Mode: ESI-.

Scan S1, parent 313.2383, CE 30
STRONG, >30%: 59.0139 [C2H3O2-]; 91.0220; 313.2372 [C18H33O4- precursor]
Annotation?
Best ion formula, uncertain: C18H33O4-. The spectrum may be mixed. Elutes at 5.4 min.

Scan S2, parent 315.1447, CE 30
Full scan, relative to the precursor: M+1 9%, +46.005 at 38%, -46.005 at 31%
MEDIUM, 10-30%: 113.0609 [C6H9O2-]; 193.0561
STRONG, >30%: 59.0137 [C2H3O2-]; 87.0085 [C3H3O3-]; 315.1445 [C15H23O7- precursor]
Best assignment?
Best ion formula, uncertain: C15H23O7-. Elutes at 5.4 min.

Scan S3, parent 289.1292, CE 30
MEDIUM, 10-30%: 60.0172; 71.0134 [C3H3O2-]; 97.0220; 97.0660 [C6H9O- (C7H12O6 lost)]
STRONG, >30%: 59.0138 [C2H3O2-]
Best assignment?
Ion formula C13H21O7-; adduct and structure open. This scan alone may not settle the call. The spectrum may be mixed. Elutes at 5.4 min.

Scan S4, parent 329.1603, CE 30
MEDIUM, 10-30%: 129.0553 [C6H9O3-]; 191.7786
STRONG, >30%: 59.0138 [C2H3O2-]; 87.0089 [C3H3O3-]; 143.0712 [C7H11O3- (C9H14O4 lost)]; 329.1604 [C16H25O7- precursor]
Best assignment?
Best ion formula, uncertain: C16H25O7-. The spectrum may be mixed. Elutes at 5.4 min.

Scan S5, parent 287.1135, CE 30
WEAK, <10%: 151.9028; 197.0859; 203.9759
MEDIUM, 10-30%: 227.9739; 287.1129 [C13H19O7- precursor]
STRONG, >30%: 59.0138 [C2H3O2-]
Identity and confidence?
Best ion formula, uncertain: C13H19O7-. The spectrum may be mixed. Elutes at 5.4 min.

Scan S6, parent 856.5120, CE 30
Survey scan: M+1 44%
WEAK, <10%: 134.0998; 175.1492 [C13H19-]; 224.0694 [C7H15NO5P-]; 302.2217; 498.2651; 526.2934 [C27H45NO7P-]; 733.9415
MEDIUM, 10-30%: 168.0436 [C4H11NO4P-]; 229.1969 [C17H25-]; 257.2280 [C19H29-]; 279.2342; 281.2494 [C18H33O2-]; 295.2288; 782.4814
STRONG, >30%: 273.1856 [C18H25O2-]; 301.2176 [C20H29O2-]
What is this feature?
Tentatively the lipid PC 38:10 (C46H72NO8P, [M+CH3COO]-). Elutes at 5.4 min.

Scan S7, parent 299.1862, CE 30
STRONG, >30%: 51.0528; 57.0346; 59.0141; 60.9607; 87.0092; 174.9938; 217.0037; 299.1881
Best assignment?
Best ion formula, uncertain: C16H27O5-. This ion alone may not settle the call. The spectrum may be mixed. Elutes at 5.4 min.

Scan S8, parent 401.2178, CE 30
MEDIUM, 10-30%: 87.9736; 94.9700; 184.0074; 347.7581
STRONG, >30%: 59.0137 [C2H3O2-]
Annotation?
Best ion formula, uncertain: C20H33O8-. The spectrum may be mixed. Elutes at 5.4 min.

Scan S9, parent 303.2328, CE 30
MEDIUM, 10-30%: 113.0607 [C6H9O2- (C14H22 lost)]; 236.0069
STRONG, >30%: 59.0139 [C2H3O2-]; 87.0089; 303.2321 [C20H31O2- precursor]
Identity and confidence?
Best ion formula, uncertain: C20H31O2-. This scan alone may not settle the call. The spectrum may be mixed. Elutes at 5.4 min.

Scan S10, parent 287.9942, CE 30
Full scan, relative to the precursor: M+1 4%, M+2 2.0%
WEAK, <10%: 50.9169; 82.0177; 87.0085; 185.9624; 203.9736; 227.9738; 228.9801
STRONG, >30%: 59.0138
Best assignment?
Tentative formulas, best first: C8H8N3O5P2- (78% of fragment height); C6H11NO8PS- (78% of fragment height). Top candidate: [M-H]- of C8H9N3O5P2. Under C8H8N3O5P2-: peaks explained: 227.9738 C6H4N3O3P2-, 203.9736 C4H4N3O3P2-, 59.0138 C2H3O2-. Elutes at 5.5 min.

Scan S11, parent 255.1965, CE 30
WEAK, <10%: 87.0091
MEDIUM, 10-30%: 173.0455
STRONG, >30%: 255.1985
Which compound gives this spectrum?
Best ion formula, uncertain: C15H27O3-. The spectrum may be mixed. Elutes at 5.5 min.

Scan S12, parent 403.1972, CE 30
MEDIUM, 10-30%: 57.0347 [C3H5O-]; 59.0105; 364.3292; 403.1963 [C19H31O9- precursor]
STRONG, >30%: 59.0138 [C2H3O2-]; 113.0613 [C6H9O2-]
Annotation?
Best ion formula, uncertain: C19H31O9-. This scan alone may not settle the call. The spectrum may be mixed. Elutes at 5.5 min.

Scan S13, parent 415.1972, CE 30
MEDIUM, 10-30%: 51.0554; 87.0091 [C3H3O3-]; 136.1233
STRONG, >30%: 59.0139 [C2H3O2-]
Which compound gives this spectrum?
Ion formula C20H31O9-; adduct and structure open. This scan alone may not settle the call. The spectrum may be mixed. Elutes at 5.5 min.

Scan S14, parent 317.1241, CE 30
MEDIUM, 10-30%: 113.0613 [C6H9O2-]; 145.0502 [C6H9O4- (C8H12O4 lost)]; 233.7815
STRONG, >30%: 57.0345 [C3H5O-]; 59.0138 [C2H3O2-]; 87.0091 [C3H3O3-]; 99.0452 [C5H7O2-]
What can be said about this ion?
Best ion formula, uncertain: C14H21O8-. The spectrum may be mixed. Elutes at 5.5 min.

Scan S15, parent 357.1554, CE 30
MEDIUM, 10-30%: 78.8970; 94.8568
STRONG, >30%: 59.0139 [C2H3O2-]; 87.0085 [C3H3O3-]; 124.0258
What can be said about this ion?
Ion formula C17H25O8-; adduct and structure open. This scan alone may not settle the call. The spectrum may be mixed. Elutes at 5.5 min.

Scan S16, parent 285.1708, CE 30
MEDIUM, 10-30%: 171.1064; 278.9289
STRONG, >30%: 59.0139 [C2H3O2-]; 87.0086 [C3H3O3- (C12H22O2 lost)]; 285.1722 [C15H25O5- precursor]
What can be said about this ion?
Best ion formula, uncertain: C15H25O5-. This scan alone may not settle the call. The spectrum may be mixed. Elutes at 5.5 min.

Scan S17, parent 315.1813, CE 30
MEDIUM, 10-30%: 77.9093; 87.0086 [C3H3O3-]; 91.9532; 129.1077; 145.9705; 255.2329; 266.9112; 315.1813 [C16H27O6- precursor]
STRONG, >30%: 59.0138 [C2H3O2-]
What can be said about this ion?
Ion formula C16H27O6-; adduct and structure open. This scan alone may not settle the call. The spectrum may be mixed. Elutes at 5.5 min.

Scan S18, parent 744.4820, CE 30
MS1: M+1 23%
MEDIUM, 10-30%: 552.4993 [C34H66NO4- (C5H5O6P lost)]; 553.9684
STRONG, >30%: 209.1186 [C12H17O3-]; 255.2336 [C16H31O2-]; 291.1962 [C18H27O3-]; 309.2086; 744.4828 [C39H71NO10P- precursor]
What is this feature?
Ion C39H71NO10P-, likely [M-H]- of C39H72NO10P; structure open. Class: Glycerophospholipids. This scan alone may not settle the call. Elutes at 5.5 min.

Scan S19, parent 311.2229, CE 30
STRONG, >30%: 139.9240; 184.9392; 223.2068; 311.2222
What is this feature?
Best ion formula, uncertain: C18H31O4-. This scan alone may not settle the call. The spectrum may be mixed. Elutes at 5.5 min.

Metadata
Source: Caenorhabditis elegans
Acquired on: Thermo Orbitrap ID-X Tribrid
Medium: NGM plates with OP50, 51 mM NaCl
Method: negative mode lipidomics, C18
Time: day 1 adult
Genotype: wild type
Material: whole worms (day 1 adults)
Sample: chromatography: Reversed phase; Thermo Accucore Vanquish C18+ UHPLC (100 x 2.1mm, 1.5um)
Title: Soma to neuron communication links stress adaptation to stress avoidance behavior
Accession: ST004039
